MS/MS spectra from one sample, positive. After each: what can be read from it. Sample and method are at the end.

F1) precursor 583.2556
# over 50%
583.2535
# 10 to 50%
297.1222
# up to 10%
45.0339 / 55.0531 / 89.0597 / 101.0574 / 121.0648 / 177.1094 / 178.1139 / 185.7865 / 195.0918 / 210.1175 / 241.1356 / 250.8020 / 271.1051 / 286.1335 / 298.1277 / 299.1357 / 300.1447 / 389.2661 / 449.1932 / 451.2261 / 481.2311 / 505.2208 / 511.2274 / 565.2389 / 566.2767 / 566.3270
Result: Ion C33H35N4O6+, likely [M+H]+ of C33H34N4O6; structure open.
Peaks:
  45.0339: C2H5O+
  121.0648: C8H9O+
  195.0918: C13H11N2+
  286.1335: C19H16N3+
  297.1222: C17H17N2O3+
  300.1447: C14H22NO6+
  451.2261: C31H31O3+
  505.2208: C31H29N4O3+
  583.2535: C33H35N4O6+ (precursor)
Chance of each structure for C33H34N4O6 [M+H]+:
  C=CC1=C(C)C(=O)NC1=Cc1[nH]c(Cc2[nH]c3c(c2CCC(=O)O)C(C)C2=C(C=C)C(=O)NC2=C3)c(CCC(=O)O)c1C: 21%
  COc1cn2c(c(Cc3c4n(cc(OC)c3=O)-c3c(ccnc3CC(C)C)C4O)c1=O)C(=O)c1ccnc(CC(C)C)c1-2 (in silico): 6%
  something else: 73%

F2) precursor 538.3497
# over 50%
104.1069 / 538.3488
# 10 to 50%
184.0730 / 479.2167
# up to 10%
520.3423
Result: Likely the lipid LPC 18:1;O (C26H52NO8P, [M+H]+).
Peaks:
  104.1069: C5H14NO+
  184.0730: C5H15NO4P+
  538.3488: C26H53NO8P+ (precursor)

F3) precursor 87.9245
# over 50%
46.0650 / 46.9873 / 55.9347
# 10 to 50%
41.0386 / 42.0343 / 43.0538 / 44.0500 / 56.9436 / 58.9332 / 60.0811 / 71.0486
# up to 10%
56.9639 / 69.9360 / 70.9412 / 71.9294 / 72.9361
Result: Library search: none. Formula: undetermined.

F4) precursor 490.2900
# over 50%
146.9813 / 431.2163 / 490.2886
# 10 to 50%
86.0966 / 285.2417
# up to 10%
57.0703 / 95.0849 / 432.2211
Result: Tentatively the lipid LPC 14:0 (C22H46NO7P, [M+Na]+).
Peaks:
  57.0703: C4H9+
  86.0966: C5H12N+
  146.9813: C2H5NaO4P+
  285.2417: C17H33O3+
  431.2163: C19H37NaO7P+
  490.2886: C22H46NNaO7P+ (precursor)

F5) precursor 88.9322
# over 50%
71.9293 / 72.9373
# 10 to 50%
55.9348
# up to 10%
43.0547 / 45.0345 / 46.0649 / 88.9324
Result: Likely inorganic or metal-containing ion.

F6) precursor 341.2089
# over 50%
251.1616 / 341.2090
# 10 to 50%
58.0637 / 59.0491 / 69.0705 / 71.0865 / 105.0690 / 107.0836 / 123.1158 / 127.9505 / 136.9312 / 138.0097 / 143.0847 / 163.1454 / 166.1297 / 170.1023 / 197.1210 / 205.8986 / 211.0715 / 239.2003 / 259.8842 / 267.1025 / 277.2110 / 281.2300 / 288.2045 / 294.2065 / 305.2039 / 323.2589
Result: Tentative composition C20H30NaO3+.

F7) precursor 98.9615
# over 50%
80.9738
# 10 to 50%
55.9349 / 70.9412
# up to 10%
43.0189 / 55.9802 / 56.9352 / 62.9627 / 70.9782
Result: Likely inorganic or metal-containing ion.

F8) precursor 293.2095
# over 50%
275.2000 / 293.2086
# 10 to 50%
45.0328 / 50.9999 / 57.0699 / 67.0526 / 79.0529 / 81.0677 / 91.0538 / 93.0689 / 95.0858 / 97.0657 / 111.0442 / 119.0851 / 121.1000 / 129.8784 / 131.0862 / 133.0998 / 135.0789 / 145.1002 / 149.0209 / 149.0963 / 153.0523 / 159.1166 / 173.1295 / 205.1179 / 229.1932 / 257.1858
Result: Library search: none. Formula: undetermined. Losses from the precursor: CH2O2 + H2O to 229.1932. Low-mass fragments fit 159.1166 C12H15+, 149.0963 C10H13O+, 145.1002 C11H13+, 119.0851 C9H11+, 111.0442 C6H7O2+, 95.0858 C7H11+, 91.0538 C7H7+, 57.0699 C4H9+, 45.0328 C2H5O+.

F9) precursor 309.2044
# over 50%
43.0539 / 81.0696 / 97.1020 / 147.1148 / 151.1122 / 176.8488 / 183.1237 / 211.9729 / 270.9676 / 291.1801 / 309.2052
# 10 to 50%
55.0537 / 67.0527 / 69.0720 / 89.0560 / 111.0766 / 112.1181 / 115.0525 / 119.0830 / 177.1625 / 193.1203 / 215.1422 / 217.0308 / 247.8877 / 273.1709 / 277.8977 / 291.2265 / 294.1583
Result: Tentative composition C18H29O4+. The call may need more than this one scan. Some main peaks are unassigned, so the spectrum may be mixed.

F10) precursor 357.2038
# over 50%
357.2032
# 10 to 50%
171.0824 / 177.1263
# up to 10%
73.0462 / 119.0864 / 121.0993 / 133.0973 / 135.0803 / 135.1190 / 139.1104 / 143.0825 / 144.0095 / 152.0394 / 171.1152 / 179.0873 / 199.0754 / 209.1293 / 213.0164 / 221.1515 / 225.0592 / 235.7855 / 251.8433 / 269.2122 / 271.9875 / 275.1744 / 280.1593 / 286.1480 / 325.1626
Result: Tentative composition C20H30NaO4+.

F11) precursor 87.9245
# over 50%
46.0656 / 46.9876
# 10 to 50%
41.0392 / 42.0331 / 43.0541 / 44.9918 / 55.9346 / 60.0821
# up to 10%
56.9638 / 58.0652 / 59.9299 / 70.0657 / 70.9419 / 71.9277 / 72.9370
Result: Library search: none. Formula: undetermined.

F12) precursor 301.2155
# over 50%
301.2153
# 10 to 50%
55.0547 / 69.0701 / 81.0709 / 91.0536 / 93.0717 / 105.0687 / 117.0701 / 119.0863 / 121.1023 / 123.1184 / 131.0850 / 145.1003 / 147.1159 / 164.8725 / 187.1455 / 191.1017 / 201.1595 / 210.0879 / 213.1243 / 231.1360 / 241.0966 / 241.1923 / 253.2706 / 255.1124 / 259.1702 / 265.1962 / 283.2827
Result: Ion formula C20H29O2+; adduct and structure open.

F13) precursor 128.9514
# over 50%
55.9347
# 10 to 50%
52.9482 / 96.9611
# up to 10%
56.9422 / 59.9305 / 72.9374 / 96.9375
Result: Likely inorganic or metal-containing ion.

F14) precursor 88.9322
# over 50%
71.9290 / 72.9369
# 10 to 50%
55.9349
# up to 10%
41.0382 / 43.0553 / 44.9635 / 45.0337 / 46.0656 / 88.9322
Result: Likely inorganic or metal-containing ion.

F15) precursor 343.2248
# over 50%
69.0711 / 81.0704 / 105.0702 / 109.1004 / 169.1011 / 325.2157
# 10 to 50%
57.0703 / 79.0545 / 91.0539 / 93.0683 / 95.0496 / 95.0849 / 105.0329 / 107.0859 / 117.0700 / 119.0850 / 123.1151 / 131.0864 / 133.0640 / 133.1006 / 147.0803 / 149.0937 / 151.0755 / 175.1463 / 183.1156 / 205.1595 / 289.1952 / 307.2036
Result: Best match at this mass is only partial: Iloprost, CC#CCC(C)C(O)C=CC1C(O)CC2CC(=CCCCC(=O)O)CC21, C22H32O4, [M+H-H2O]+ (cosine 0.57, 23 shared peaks). Formula: undetermined. Losses from the precursor: 2 H2O to 307.2036. Low-mass fragments fit 169.1011 C13H13+, 151.0755 C9H11O2+, 133.1006 C10H13+, 119.0850 C9H11+, 117.0700 C9H9+, 109.1004 C8H13+, 107.0859 C8H11+, 105.0702 C8H9+, 95.0849 C7H11+, 95.0496 C6H7O+, 91.0539 C7H7+, 81.0704 C6H9+, 79.0545 C6H7+, 57.0703 C4H9+.

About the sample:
Species: Homo sapiens
Instrument: 6545 Q-TOF LC/MS
Dataset: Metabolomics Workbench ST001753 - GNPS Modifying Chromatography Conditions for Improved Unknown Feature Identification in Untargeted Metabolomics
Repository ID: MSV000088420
